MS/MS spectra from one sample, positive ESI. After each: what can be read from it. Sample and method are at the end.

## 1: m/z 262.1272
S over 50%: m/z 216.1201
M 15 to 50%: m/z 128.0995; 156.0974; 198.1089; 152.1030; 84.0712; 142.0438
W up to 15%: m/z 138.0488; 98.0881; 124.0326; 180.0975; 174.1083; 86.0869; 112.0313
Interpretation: Best ion formula, uncertain: C11H20NO6+. This scan alone may not settle the call. Observed at 1.2 min.

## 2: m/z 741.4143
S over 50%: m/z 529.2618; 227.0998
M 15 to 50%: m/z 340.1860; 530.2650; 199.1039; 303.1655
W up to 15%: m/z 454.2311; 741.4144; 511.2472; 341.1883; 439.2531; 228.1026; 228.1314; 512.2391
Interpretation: Likely formula C33H56N8O11 ([M+H]+, ion C33H57N8O11+). Likely class: Polypeptides. Observed at 3.8 min.
Peak assignments: m/z 199.1039 C4H15N4O5+ | m/z 228.1314 C5H18N5O5+ | m/z 303.1655 C12H23N4O5+ | m/z 340.1860 C16H26N3O5+ | m/z 454.2311 C20H32N5O7+ | m/z 511.2472 C17H35N8O10+ | m/z 741.4144 C33H57N8O11+ precursor

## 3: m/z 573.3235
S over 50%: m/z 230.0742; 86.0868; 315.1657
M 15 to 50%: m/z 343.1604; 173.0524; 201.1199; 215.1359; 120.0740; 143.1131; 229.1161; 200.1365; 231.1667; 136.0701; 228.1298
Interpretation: Best ion formula, uncertain: C25H45N6O9+. This spectrum alone may not be enough to confirm it. Observed at 4.0 min.

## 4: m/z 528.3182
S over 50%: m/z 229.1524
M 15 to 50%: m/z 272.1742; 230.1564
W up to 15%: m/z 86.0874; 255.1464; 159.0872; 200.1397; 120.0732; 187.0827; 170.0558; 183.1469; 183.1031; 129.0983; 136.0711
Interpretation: Best ion formula, uncertain: C28H42N5O5+. This scan alone may not settle the call. Observed at 4.5 min.
Peak assignments: m/z 136.0711 C3H10N3O3+ | m/z 159.0872 C5H11N4O2+ | m/z 170.0558 C6H8N3O3+ | m/z 187.0827 C6H11N4O3+ | m/z 200.1397 C9H18N3O2+

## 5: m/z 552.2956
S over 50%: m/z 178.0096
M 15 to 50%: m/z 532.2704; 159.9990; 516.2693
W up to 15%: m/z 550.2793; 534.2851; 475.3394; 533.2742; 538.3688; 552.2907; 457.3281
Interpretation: Ion formula C27H47NNaO7S+; adduct and structure open. Another ion of the same compound would help confirm this. Observed at 5.3 min.

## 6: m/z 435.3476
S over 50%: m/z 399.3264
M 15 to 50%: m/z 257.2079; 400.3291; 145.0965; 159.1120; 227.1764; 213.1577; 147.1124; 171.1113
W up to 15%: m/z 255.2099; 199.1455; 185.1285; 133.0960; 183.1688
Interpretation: Likely formula C27H46O4 ([M+H]+, ion C27H47O4+). Some main peaks are unassigned, so the spectrum may be mixed. Observed at 5.7 min.

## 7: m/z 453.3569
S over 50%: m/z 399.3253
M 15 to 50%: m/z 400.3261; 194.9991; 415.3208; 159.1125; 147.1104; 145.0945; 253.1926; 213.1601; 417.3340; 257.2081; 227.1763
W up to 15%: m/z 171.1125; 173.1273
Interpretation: Likely formula C27H48O5 ([M+H]+, ion C27H49O5+). Some main peaks are unassigned, so the spectrum may be mixed. Observed at 5.7 min.

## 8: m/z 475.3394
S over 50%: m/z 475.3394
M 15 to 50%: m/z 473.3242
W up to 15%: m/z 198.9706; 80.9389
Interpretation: Ion formula C27H48NaO5+; adduct and structure open. Another ion of the same compound would help confirm this. Observed at 5.8 min.

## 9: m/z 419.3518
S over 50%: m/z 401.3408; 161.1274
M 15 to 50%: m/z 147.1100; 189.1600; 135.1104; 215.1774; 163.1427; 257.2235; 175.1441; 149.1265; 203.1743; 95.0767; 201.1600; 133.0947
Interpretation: Likely formula C27H46O3 ([M+H]+, ion C27H47O3+). Some main peaks are unassigned, so the spectrum may be mixed. Observed at 5.8 min.

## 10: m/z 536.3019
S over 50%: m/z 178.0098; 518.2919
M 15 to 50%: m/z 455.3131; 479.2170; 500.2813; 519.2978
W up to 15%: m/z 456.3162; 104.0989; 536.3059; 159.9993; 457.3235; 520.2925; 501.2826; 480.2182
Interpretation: Ion formula C27H47NNaO6S+; adduct and structure open. Observed at 5.9 min.

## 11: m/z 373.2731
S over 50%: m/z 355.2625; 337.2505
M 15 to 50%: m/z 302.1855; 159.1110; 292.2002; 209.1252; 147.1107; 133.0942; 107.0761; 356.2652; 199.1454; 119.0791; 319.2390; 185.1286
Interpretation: Ion formula C24H37O3+; adduct and structure open. Some main peaks are unassigned, so the spectrum may be mixed. Observed at 6.0 min.

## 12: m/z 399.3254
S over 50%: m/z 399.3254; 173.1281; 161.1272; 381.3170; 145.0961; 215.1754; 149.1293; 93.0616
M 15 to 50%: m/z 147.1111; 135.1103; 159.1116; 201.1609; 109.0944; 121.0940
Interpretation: Best ion formula, uncertain: C27H43O2+. Possibly formed in the source. Some main peaks are unassigned, so the spectrum may be mixed. Observed at 6.1 min.

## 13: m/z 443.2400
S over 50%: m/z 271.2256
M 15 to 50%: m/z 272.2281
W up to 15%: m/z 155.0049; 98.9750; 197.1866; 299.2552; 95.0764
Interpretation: A weak lead: LPG 13:0, C19H39O9P, [M+H]+. Another ion of the same compound would help confirm this. Observed at 6.2 min.
Peak assignments: m/z 271.2256 C16H31O3+

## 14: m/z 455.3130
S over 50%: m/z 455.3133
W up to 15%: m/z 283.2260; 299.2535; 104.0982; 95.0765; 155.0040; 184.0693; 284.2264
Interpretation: Best ion formula, uncertain: C27H44NaO4+. Observed at 6.2 min.

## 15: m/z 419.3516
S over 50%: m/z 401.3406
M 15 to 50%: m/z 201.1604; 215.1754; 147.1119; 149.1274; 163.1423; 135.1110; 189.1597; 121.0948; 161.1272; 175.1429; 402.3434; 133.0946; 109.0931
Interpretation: Likely formula C27H46O3 ([M+H]+, ion C27H47O3+). Some main peaks are unassigned, so the spectrum may be mixed. Observed at 6.4 min.

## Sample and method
Species: Kyphosus sandwicensis
Mass spectrometer: maXis
Preparation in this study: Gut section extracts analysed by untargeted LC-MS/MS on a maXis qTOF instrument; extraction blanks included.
Treatment: Sargassum diet
Setting: farmed
Material: gut (foregut or midgut)
Title: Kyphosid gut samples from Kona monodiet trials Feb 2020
Tags: fish, seaweed, digestion, metabolomics
